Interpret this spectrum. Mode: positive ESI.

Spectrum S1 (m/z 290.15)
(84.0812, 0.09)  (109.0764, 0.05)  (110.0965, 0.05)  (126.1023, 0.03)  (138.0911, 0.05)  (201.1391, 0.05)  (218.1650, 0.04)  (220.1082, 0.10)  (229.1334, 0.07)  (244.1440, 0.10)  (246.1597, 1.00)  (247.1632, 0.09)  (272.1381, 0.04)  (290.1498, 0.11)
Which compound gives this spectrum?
Low-mass fragments fit 84.0812 C5H10N+. RT = 191 s

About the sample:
Sample origin: Euphorbiaceae
Instrument: Q-Exactive Plus
Preparation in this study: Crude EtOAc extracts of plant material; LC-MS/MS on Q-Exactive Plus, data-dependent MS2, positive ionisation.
Method: Q-Exactive Plus, ddMS2, positive mode
Extract: ethyl acetate
Material: plant crude extract
Setting: New Caledonia
Data set: New Caledonian Euphorbiaceae part2
Repository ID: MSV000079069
